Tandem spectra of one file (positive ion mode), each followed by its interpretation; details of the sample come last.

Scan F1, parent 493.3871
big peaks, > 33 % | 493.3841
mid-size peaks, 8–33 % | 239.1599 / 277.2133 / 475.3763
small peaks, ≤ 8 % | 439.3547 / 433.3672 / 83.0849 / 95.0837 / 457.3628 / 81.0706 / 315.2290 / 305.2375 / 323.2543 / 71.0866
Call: Precursor loses H2O to 475.3763, 3 H2O to 439.3547, C2H4O2 to 433.3672. Fragments with one fitting formula: 83.0849 C6H11+.

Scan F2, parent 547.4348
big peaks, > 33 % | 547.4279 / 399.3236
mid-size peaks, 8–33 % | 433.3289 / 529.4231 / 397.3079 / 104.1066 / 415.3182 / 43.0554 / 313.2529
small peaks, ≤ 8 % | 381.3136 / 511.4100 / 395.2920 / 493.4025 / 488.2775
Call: Precursor loses H2O to 529.4231, 3 H2O to 493.4025. Fragments with one fitting formula: 104.1066 C5H14NO+. Possible markers: 104.1066 (choline).

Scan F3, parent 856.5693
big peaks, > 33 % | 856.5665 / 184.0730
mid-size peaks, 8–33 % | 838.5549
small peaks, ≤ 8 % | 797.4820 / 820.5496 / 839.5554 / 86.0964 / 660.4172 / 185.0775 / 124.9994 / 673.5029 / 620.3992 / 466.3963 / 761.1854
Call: Tentative composition C46H83NO11P+. (p = 0.79).
Peaks:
  86.0964: C5H12N+
  184.0730: C5H15NO4P+
  820.5496: C46H79NO9P+ (2 H2O lost)
  838.5549: C46H81NO10P+ (H2O lost)
  856.5665: C46H83NO11P+ (precursor)

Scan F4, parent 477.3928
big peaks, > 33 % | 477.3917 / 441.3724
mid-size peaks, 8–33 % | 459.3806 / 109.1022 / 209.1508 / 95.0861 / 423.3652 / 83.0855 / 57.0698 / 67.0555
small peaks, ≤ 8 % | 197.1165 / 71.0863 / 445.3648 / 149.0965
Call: Ion C30H53O4+, likely [M+H]+ of C30H52O4; structure open. (p = 0.84).
Possible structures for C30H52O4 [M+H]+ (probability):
  5% CCCCCCCCCCCCCCCCCCCCCCCC1=C(O)C(=O)C=C(OC)C1=O (in silico)
  5% Panaxatriol, CC1(C)CCCC(C)(C2CCC3(C)C2C(O)CC2C4(C)CCC(O)C(C)(C)C4C(O)CC23C)O1
  90% something else
Peaks:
  57.0698: C4H9+
  71.0863: C5H11+
  83.0855: C6H11+
  95.0861: C7H11+
  149.0965: C10H13O+
  197.1165: C11H17O3+
  441.3724: C30H49O2+ (2 H2O lost)
  445.3648: C29H49O3+ (CH4O lost)
  459.3806: C30H51O3+ (H2O lost)
  477.3917: C30H53O4+ (precursor)

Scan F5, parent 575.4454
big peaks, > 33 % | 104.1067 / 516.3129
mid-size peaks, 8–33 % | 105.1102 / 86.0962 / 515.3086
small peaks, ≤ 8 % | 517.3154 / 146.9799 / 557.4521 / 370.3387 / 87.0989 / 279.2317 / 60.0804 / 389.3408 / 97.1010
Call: Fragments with one fitting formula: 104.1067 C5H14NO+, 86.0962 C5H12N+. Possible markers: 104.1067 (choline).

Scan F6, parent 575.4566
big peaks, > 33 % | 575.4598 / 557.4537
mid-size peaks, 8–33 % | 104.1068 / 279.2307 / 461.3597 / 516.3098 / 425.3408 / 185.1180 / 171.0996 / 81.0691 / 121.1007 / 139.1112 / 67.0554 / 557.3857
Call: Fragments with one fitting formula: 139.1112 C9H15O+, 121.1007 C9H13+, 104.1068 C5H14NO+, 81.0691 C6H9+. Possible markers: 104.1068 (choline).

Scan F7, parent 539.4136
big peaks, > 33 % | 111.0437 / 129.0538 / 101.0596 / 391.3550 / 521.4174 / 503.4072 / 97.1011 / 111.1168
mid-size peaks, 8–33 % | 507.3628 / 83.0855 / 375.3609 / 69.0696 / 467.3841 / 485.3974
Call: Fragments with one fitting formula: 111.1168 C8H15+, 111.0437 C6H7O2+, 101.0596 C5H9O2+, 97.1011 C7H13+, 83.0855 C6H11+, 69.0696 C5H9+. Tentative formulas, best first: C28H59O9+ 0.43.

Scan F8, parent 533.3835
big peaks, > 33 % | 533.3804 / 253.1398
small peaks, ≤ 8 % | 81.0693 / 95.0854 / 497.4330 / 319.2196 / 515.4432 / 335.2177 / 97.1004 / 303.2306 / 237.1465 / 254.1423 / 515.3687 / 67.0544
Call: Fragments with one fitting formula: 97.1004 C7H13+, 95.0854 C7H11+, 81.0693 C6H9+.

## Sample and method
Organism: Homo sapiens
Instrument: 6545 Q-TOF LC/MS
Study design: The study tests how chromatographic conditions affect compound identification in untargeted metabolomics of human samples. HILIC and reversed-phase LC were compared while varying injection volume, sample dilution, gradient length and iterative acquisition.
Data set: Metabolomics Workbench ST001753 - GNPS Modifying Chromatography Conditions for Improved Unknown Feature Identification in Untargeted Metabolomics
